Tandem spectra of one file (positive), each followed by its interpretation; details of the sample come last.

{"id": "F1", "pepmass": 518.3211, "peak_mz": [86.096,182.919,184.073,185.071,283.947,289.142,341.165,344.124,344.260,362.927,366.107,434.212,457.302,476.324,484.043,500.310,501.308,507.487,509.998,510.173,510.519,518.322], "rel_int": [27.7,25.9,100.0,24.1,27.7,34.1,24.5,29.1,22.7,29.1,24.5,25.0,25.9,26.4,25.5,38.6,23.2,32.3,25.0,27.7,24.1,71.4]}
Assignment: Losses from the precursor: H2O to 500.310. Small ions: 86.096 C5H12N+. Ranked ion formulas (unconfirmed): C28H44N3O6+, score 0.19. RT = 5.5 min

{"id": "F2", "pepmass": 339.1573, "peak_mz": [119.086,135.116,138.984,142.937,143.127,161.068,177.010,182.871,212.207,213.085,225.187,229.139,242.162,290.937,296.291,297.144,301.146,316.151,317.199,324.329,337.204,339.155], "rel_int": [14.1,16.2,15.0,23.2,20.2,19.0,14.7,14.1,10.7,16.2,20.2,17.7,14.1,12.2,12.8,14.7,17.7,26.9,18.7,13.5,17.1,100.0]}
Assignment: Small ions: 119.086 C9H11+. RT = 6.5 min

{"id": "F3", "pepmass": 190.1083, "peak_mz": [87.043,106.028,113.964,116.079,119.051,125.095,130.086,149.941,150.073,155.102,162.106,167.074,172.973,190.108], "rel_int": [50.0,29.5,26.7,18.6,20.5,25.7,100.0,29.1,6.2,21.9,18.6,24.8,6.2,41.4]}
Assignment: Losses from the precursor: C2H4O2 to 130.086. Ranked ion formulas (unconfirmed): C8H16NO4+, score 0.45. RT = 4.3 min

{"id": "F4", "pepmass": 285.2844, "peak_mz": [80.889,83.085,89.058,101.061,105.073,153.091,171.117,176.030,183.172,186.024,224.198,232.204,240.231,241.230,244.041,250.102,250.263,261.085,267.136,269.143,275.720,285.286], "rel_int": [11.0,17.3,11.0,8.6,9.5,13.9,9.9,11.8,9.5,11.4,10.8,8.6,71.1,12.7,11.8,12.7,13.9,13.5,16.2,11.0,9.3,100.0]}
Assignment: Small ions: 83.085 C6H11+. RT = 4.8 min

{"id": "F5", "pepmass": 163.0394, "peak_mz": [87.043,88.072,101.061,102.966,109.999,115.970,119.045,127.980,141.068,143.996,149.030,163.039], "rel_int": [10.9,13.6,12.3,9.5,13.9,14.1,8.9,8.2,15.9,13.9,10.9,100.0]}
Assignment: Best ion formula, uncertain: C9H7O3+. This scan alone may not settle the call. RT = 5.2 min

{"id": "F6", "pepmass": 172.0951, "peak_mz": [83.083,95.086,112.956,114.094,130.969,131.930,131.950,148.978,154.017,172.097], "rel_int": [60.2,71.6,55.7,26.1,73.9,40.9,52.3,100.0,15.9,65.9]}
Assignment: Best ion formula, uncertain: C8H14NO3+. This scan alone may not settle the call. Much of the strong signal is not assigned to this ion. RT = 5.9 min

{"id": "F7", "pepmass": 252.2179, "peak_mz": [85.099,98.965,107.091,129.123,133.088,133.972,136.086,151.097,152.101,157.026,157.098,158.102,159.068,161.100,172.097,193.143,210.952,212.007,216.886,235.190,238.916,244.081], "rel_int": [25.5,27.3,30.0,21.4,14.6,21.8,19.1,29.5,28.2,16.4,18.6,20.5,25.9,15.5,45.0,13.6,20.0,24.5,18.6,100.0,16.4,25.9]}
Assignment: Losses from the precursor: NH3 to 235.190, C3H9N to 193.143. RT = 4.3 min

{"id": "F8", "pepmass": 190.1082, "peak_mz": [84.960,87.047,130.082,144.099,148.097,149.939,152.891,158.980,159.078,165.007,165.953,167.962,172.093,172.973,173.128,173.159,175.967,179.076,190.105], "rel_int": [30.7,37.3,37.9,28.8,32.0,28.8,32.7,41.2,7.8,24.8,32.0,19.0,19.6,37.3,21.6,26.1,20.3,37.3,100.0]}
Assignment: Losses from the precursor: C2H2O to 148.097. Small ions: 148.097 C6H14NO3+. RT = 6.2 min

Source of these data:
Sample origin: Homo sapiens
Mass spectrometer: maXis
Method: C18 positive ESI, maXis Q-TOF
Clinical group: healthy
Time: week 0
Material: skin swab, Foot
Treatment: personal products before study
Study: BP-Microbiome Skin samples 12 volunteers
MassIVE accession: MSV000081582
